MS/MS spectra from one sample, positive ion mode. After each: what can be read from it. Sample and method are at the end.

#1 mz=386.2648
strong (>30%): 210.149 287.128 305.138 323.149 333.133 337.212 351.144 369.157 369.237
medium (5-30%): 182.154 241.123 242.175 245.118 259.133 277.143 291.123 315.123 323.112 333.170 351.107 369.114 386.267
The ion is C19H36N3O5+. This scan alone may not settle the call. Some main peaks are unassigned, so the spectrum may be mixed. RT 4.9 min.

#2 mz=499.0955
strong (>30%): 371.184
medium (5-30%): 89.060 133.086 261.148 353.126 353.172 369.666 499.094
Low-mass fragments fit 133.086 C6H13O3+, 89.060 C4H9O2+. Commonly read as 89.060 (polyethylene glycol unit), though other structures fit. RT 6.4 min.

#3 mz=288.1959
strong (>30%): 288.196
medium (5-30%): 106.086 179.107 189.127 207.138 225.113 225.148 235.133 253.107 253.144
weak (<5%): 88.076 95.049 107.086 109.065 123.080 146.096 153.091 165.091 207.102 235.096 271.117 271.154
Low-mass fragments fit 153.091 C9H13O2+, 146.096 C10H12N+, 123.080 C8H11O+, 109.065 C7H9O+, 107.086 C8H11+, 106.086 C4H12NO2+, 95.049 C6H7O+, 88.076 C4H10NO+. RT 5.3 min.

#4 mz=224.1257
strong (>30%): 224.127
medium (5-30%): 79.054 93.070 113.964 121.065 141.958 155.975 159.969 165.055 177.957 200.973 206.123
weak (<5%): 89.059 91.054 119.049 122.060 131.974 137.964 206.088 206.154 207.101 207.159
The ion is C10H19NNaO3+. Another ion of the same compound would help confirm this. RT 5.7 min.

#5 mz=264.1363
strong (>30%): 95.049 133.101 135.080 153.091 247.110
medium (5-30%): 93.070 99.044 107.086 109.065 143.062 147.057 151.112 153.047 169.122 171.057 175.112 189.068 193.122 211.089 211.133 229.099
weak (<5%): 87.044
Best ion formula, uncertain: C12H23ClNO3+. RT 6.6 min.
Annotated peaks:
  87.044 = C4H7O2+
  93.070 = C7H9+
  95.049 = C6H7O+
  99.044 = C5H7O2+
  107.086 = C8H11+
  109.065 = C7H9O+
  133.101 = C10H13+
  135.080 = C9H11O+
  143.062 = C8H12Cl+
  147.057 = C7H12ClO+
  151.112 = C10H15O+
  153.047 = C9H10Cl+
  153.091 = C9H13O2+
  169.122 = C10H17O2+ loss of C2H6ClNO
  171.057 = C9H12ClO+ loss of C3H11NO2
  189.068 = C9H14ClO2+ loss of C3H9NO
  211.089 = C12H16ClO+ loss of 2 H2O + NH3
  229.099 = C12H18ClO2+ loss of H2O + NH3
  247.110 = C12H20ClO3+ loss of NH3

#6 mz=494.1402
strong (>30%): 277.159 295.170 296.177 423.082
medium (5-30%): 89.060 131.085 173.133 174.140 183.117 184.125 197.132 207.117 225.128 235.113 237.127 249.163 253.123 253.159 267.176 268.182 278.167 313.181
Reads as calcium adduct ion (CaC15H31N2O12Na+). RT 6.4 min.

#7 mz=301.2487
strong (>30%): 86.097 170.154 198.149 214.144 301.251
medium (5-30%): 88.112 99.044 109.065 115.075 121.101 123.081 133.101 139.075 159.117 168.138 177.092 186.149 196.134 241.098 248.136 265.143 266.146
C16H33N2O3+; most likely C16H32N2O3 as [M+H]+. No structure assigned. Likely class: Fatty Acyls. This scan alone may not settle the call. RT 5.7 min.
Chance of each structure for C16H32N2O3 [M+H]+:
  16% CCCCCNC(=O)CCCCC(=O)NCCCCCO (in silico)
  84% something else
Annotated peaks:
  86.097 = C5H12N+
  88.112 = C5H14N+
  99.044 = C5H7O2+
  109.065 = C7H9O+
  115.075 = C6H11O2+
  121.101 = C9H13+
  123.081 = C8H11O+
  133.101 = C10H13+
  139.075 = C8H11O2+
  159.117 = C12H15+
  168.138 = C10H18NO+
  170.154 = C10H20NO+
  186.149 = C10H20NO2+
  198.149 = C11H20NO2+
  214.144 = C11H20NO3+ loss of C5H13N
  301.251 = C16H33N2O3+ precursor

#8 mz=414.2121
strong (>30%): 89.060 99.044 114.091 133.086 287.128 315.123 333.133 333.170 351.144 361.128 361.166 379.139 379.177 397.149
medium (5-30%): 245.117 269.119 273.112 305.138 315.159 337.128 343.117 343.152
The ion is C20H32NO8+. RT 4.9 min.
Annotated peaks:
  89.060 = C4H9O2+
  99.044 = C5H7O2+
  133.086 = C6H13O3+
  287.128 = C17H19O4+
  305.138 = C17H21O5+
  315.123 = C18H19O5+ loss of C2H13NO3
  315.159 = C19H23O4+ loss of CH9NO4
  333.133 = C18H21O6+ loss of C2H11NO2
  333.170 = C19H25O5+ loss of CH7NO3
  337.128 = C17H21O7+ loss of C3H11NO
  351.144 = C18H23O7+ loss of C2H9NO
  361.166 = C20H25O6+ loss of 2 H2O + NH3

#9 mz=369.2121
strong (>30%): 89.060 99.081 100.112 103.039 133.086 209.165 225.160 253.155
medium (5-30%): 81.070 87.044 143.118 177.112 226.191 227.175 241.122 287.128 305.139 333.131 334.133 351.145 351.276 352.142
Best ion formula, uncertain: C16H33O9+. RT 4.7 min.

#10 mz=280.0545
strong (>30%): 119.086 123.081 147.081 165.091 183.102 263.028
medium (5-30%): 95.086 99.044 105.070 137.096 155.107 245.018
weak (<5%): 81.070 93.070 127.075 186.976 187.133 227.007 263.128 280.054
C10H19BrNO3+; most likely C10H15BrO3 as [M+NH4]+. No structure assigned. RT 6.5 min.
Annotated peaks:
  81.070 = C6H9+
  95.086 = C7H11+
  99.044 = C5H7O2+
  105.070 = C8H9+
  119.086 = C9H11+
  123.081 = C8H11O+
  137.096 = C9H13O+
  147.081 = C10H11O+
  155.107 = C9H15O2+
  245.018 = C10H14BrO2+ loss of H2O + NH3
  263.028 = C10H16BrO3+ loss of NH3
  280.054 = C10H19BrNO3+ precursor

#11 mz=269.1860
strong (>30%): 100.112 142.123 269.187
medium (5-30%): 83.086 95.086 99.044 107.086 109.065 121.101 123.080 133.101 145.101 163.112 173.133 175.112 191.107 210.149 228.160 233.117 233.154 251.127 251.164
Best ion formula, uncertain: C14H25N2O3+. Another ion of the same compound would help confirm this. RT 5.6 min.
Annotated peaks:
  83.086 = C6H11+
  95.086 = C7H11+
  99.044 = C5H7O2+
  100.112 = C6H14N+
  107.086 = C8H11+
  109.065 = C7H9O+
  121.101 = C9H13+
  123.080 = C8H11O+
  133.101 = C10H13+
  142.123 = C8H16NO+
  145.101 = C11H13+
  163.112 = C11H15O+
  173.133 = C13H17+ loss of CH8N2O3
  175.112 = C12H15O+ loss of C2H10N2O2
  191.107 = C12H15O2+ loss of C2H10N2O
  210.149 = C12H20NO2+ loss of C2H5NO
  228.160 = C12H22NO3+ loss of C2H3N
  269.187 = C14H25N2O3+ precursor

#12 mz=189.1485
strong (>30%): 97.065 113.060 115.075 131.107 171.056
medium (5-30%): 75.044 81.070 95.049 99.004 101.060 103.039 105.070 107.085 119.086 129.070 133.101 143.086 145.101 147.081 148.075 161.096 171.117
Low-mass fragments fit 131.107 C7H15O2+, 115.075 C6H11O2+, 103.039 C4H7O3+, 101.060 C5H9O2+, 75.044 C3H7O2+. RT 4.7 min.

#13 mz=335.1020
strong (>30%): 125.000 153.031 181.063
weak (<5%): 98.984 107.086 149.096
[M+H]+ of C10H24O8P2; best candidate, uncertain: 2-diethoxyphosphoryloxyethyl diethyl phosphate, CCOP(=O)(OCC)OCCOP(=O)(OCC)OCC. Likely class: Organic phosphoric acids and derivatives. RT 6.3 min.
Chance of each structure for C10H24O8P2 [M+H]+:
  70% 2-diethoxyphosphoryloxyethyl diethyl phosphate, CCOP(=O)(OCC)OCCOP(=O)(OCC)OCC
  30% something else
Annotated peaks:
  125.000 = C2H6O4P+
  153.031 = C4H10O4P+
  181.063 = C6H14O4P+

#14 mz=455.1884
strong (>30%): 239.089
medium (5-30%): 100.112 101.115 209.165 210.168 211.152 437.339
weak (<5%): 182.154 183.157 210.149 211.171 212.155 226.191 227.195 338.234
[2M+Na]+ of C10H16O5; best candidate, uncertain: Lactone G (AA-DEG), O=C1CCCCC(=O)OCCOCCO1. Another ion of the same compound would help confirm this. RT 4.7 min.
Annotated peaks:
  239.089 = C10H16NaO5+

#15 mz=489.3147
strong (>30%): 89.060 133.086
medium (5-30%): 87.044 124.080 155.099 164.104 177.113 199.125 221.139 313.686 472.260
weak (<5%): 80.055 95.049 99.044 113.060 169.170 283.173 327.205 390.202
Low-mass fragments fit 133.086 C6H13O3+, 89.060 C4H9O2+, 87.044 C4H7O2+. Commonly read as 133.086 (polyethylene glycol unit), 89.060 (polyethylene glycol unit), though other structures fit. RT 5.5 min.

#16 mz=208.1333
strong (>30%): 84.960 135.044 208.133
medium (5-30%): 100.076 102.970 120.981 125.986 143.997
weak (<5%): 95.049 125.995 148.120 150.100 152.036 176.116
The ion is C12H18NO2+. RT 6.8 min.

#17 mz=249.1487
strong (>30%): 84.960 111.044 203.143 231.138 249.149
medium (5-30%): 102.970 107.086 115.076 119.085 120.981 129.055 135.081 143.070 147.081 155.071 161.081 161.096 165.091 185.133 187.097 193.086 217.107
The ion is C15H21O3+. RT 5.5 min.
Annotated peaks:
  107.086 = C8H11+
  111.044 = C6H7O2+
  115.076 = C6H11O2+
  119.085 = C9H11+
  129.055 = C6H9O3+
  135.081 = C9H11O+
  143.070 = C7H11O3+
  147.081 = C10H11O+
  155.071 = C8H11O3+ loss of C7H10
  161.096 = C11H13O+ loss of C4H8O2
  165.091 = C10H13O2+ loss of C5H8O
  185.133 = C14H17+ loss of CH2O2 + H2O
  193.086 = C11H13O3+ loss of C4H8
  203.143 = C14H19O+ loss of CH2O2
  231.138 = C15H19O2+ loss of H2O
  249.149 = C15H21O3+ precursor

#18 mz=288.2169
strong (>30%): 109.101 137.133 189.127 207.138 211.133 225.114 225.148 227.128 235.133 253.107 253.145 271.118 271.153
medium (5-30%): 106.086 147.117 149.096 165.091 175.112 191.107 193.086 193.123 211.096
The ion is C15H30NO4+. RT 5.5 min.
Annotated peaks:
  109.101 = C8H13+
  137.133 = C10H17+
  147.117 = C11H15+
  149.096 = C10H13O+
  175.112 = C12H15O+
  189.127 = C13H17O+ loss of C2H13NO3
  193.123 = C12H17O2+ loss of C3H13NO2
  207.138 = C13H19O2+ loss of C2H11NO2
  211.133 = C12H19O3+ loss of C3H11NO
  225.148 = C13H21O3+ loss of C2H9NO

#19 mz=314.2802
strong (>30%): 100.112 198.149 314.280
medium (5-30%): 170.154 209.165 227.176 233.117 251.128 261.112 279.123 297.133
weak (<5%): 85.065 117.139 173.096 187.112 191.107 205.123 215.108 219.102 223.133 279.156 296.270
C17H36N3O2+; most likely C17H35N3O2 as [M+H]+. No structure assigned. RT 4.6 min.
Chance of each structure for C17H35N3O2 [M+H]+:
  16% CCCCCNC(=O)CCCCC(=O)NCCCCCCN (in silico)
  84% something else
Annotated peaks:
  85.065 = C5H9O+
  100.112 = C6H14N+
  117.139 = C6H17N2+
  170.154 = C10H20NO+
  198.149 = C11H20NO2+
  227.176 = C12H23N2O2+ loss of C5H13N
  296.270 = C17H34N3O+ loss of H2O
  314.280 = C17H36N3O2+ precursor

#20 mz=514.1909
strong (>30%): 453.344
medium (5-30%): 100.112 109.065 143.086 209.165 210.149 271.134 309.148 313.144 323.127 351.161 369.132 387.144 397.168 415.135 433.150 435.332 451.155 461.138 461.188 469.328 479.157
Low-mass fragments fit 143.086 C11H11+, 109.065 C7H9O+, 100.112 C6H14N+. RT 4.7 min.

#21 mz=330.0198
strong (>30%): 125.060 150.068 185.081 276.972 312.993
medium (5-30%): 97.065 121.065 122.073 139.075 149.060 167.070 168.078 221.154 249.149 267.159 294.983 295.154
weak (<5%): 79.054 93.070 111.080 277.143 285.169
Ranked ion formulas (unconfirmed): C12H13NO6PS+ (88% of fragment height); C13H13ClNO5S+ (88% of fragment height). If C12H13NO6PS+: main product ions: 312.993 C12H10O6PS+, 294.983 C12H8O5PS+, 167.070 C9H11O3+, 149.060 C9H9O2+, 139.075 C8H11O2+, 125.060 C7H9O2+, 121.065 C8H9O+, 97.065 C6H9O+. Neutral losses: NH3 to 312.993, H2O + NH3 to 294.983. RT 6.0 min.

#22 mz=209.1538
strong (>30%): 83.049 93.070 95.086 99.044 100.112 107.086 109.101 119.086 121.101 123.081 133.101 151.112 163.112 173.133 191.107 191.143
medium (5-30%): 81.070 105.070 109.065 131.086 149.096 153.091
The ion is C13H21O2+. RT 6.5 min.
Annotated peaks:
  81.070 = C6H9+
  83.049 = C5H7O+
  93.070 = C7H9+
  95.086 = C7H11+
  99.044 = C5H7O2+
  105.070 = C8H9+
  107.086 = C8H11+
  109.065 = C7H9O+
  109.101 = C8H13+
  119.086 = C9H11+ loss of C4H10O2
  121.101 = C9H13+ loss of C4H8O2
  123.081 = C8H11O+ loss of C5H10O
  131.086 = C10H11+ loss of C3H10O2
  133.101 = C10H13+ loss of C3H8O2
  149.096 = C10H13O+ loss of C3H8O
  151.112 = C10H15O+ loss of C3H6O
  153.091 = C9H13O2+ loss of C4H8
  163.112 = C11H15O+ loss of C2H6O
  173.133 = C13H17+ loss of 2 H2O
  191.143 = C13H19O+ loss of H2O

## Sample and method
Source given for the study: environmental samples
Mass spectrometer: Q Exactive
Setting: coral reef
Material: reef water dissolved organic matter
Data set: Moorea2021 Diel PearlJam Recharge
Tags: Coral reefs, DOM
